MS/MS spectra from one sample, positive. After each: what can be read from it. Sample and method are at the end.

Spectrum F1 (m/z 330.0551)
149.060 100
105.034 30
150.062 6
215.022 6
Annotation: Candidate ion formulas, none certain: C15H12N3O4S+ 0.64. The first would be C15H11N3O4S as [M+H]+. Under C15H12N3O4S+: fragment formulas: 149.060 C9H9O2+, 105.034 C7H5O+. Retention time: 233 s.

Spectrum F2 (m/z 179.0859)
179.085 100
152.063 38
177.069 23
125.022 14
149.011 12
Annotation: The ion is C14H11+. Retention time: 278 s.

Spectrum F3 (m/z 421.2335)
421.231 100 (C18H39NaO7P+ precursor)
321.143 67 (C12H27NaO6P+)
146.982 36 (C2H5NaO4P+)
180.989 20
221.055 18 (C6H15NaO5P+)
322.146 9
197.013 9
152.996 8
215.020 7
131.002 7
149.009 6
180.961 6
164.994 5
Annotation: [M+Na]+ of C18H39O7P, probably Tri(butoxyethyl)phosphate, CCCCOCCOP(=O)(OCCOCCCC)OCCOCCCC. Likely class: Organic phosphoric acids and derivatives. Confidence 0.83. Retention time: 408 s.
Possible structures for C18H39O7P [M+Na]+ (probability): Tri(butoxyethyl)phosphate, CCCCOCCOP(=O)(OCCOCCCC)OCCOCCCC 86%; tris[2-(2-methylpropoxy)ethyl] phosphate, CC(C)COCCOP(=O)(OCCOCC(C)C)OCCOCC(C)C 3%; none of these 11%

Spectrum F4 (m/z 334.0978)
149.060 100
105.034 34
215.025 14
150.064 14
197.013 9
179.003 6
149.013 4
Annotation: No confident match or formula. Retention time: 427 s.

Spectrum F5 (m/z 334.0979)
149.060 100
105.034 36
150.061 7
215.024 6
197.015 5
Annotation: Candidate ion formulas, none certain: C20H17NO2P+ 0.31. Retention time: 502 s.

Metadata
Instrument: maXis
Preparation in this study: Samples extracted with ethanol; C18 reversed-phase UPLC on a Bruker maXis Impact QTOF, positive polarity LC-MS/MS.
Sample metadata: method: C18 RP-UPLC maXis Impact positive mode; material: standard mix; run type: standard
